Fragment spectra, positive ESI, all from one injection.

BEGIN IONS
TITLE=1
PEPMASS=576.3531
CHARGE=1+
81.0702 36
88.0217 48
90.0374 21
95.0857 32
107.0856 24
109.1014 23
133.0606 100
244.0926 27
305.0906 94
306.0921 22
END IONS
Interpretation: Small ions: 109.1014 C8H13+, 107.0856 C8H11+, 95.0857 C7H11+, 81.0702 C6H9+. It comes off at 296 s.

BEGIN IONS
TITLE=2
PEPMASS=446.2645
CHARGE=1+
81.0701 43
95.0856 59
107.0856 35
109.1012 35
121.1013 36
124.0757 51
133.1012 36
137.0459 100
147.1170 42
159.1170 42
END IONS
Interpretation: Small ions: 159.1170 C12H15+, 147.1170 C11H15+, 109.1012 C8H13+, 107.0856 C8H11+, 95.0856 C7H11+, 81.0701 C6H9+. It comes off at 246 s.

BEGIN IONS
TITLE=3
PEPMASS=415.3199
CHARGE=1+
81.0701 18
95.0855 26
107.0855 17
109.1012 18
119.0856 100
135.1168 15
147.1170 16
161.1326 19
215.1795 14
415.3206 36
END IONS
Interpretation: The ion is C27H43O3+. This scan alone may not settle the call. (p = 0.96). It comes off at 294 s.
Peak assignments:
- 415.3206 = C27H43O3+ (precursor)
- 215.1795 = C16H23+
- 161.1326 = C12H17+
- 147.1170 = C11H15+
- 135.1168 = C10H15+
- 119.0856 = C9H11+
- 109.1012 = C8H13+
- 107.0855 = C8H11+
- 95.0855 = C7H11+
- 81.0701 = C6H9+

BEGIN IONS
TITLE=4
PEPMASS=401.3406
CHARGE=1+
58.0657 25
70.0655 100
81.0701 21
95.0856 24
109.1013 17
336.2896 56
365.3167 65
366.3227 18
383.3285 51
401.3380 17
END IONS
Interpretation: Small ions: 109.1013 C8H13+, 95.0856 C7H11+, 81.0701 C6H9+, 70.0655 C4H8N+, 58.0657 C3H8N+. Possible markers: 70.0655 (proline immonium). It comes off at 250 s.

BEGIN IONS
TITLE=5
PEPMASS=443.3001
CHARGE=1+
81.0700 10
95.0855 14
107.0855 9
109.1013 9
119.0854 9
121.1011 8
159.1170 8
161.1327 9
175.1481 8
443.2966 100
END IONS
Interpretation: Small ions: 161.1327 C12H17+, 159.1170 C12H15+, 119.0854 C9H11+, 109.1013 C8H13+, 107.0855 C8H11+, 95.0855 C7H11+, 81.0700 C6H9+. It comes off at 265 s.

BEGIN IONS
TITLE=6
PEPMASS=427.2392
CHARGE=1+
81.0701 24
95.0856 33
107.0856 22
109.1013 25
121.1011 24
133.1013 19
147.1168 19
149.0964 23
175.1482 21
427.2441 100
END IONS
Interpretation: Small ions: 149.0964 C10H13O+, 147.1168 C11H15+, 109.1013 C8H13+, 107.0856 C8H11+, 95.0856 C7H11+, 81.0701 C6H9+. It comes off at 309 s.

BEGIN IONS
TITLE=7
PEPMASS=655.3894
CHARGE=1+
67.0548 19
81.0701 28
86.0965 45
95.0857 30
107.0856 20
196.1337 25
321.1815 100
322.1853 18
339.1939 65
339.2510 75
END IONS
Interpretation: Small ions: 107.0856 C8H11+, 95.0857 C7H11+, 86.0965 C5H12N+, 81.0701 C6H9+, 67.0548 C5H7+. Possible markers: 86.0965 (leucine or isoleucine immonium). It comes off at 303 s.

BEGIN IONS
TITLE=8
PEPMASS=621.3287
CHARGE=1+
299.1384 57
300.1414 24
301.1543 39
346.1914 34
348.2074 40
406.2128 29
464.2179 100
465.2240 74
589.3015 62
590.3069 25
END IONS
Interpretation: C34H45N4O7+; most likely C34H44N4O7 as [M+H]+. No structure assigned. (p = 0.74). It comes off at 244 s.
Peak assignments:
- 589.3015 = C33H41N4O6+ (loss of CH4O)
- 465.2240 = C26H31N3O5+•
- 464.2179 = C26H30N3O5+
- 406.2128 = C24H28N3O3+
- 348.2074 = C22H26N3O+
- 346.1914 = C22H24N3O+
- 301.1543 = C17H21N2O3+
- 299.1384 = C17H19N2O3+

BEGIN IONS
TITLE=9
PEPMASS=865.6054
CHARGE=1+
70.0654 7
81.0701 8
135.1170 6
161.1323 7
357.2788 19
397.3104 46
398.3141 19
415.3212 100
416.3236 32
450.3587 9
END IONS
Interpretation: Best ion formula, uncertain: C48H86N2O9P+. (p = 0.53). It comes off at 270 s.
Peak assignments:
- 450.3587 = C27H48NO4+
- 415.3212 = C27H43O3+
- 397.3104 = C27H41O2+
- 357.2788 = C24H37O2+
- 161.1323 = C12H17+
- 135.1170 = C10H15+
- 81.0701 = C6H9+
- 70.0654 = C4H8N+

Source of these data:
Sample origin: Mus musculus
Acquired on: Q Exactive
Study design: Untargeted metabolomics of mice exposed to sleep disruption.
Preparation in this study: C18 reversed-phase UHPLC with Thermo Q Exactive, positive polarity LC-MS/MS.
Strain: C57BL/6N
Treatment: sleep disruption (group not specified)
Method: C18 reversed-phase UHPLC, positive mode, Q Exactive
Study: ONR MouseStudy
Repository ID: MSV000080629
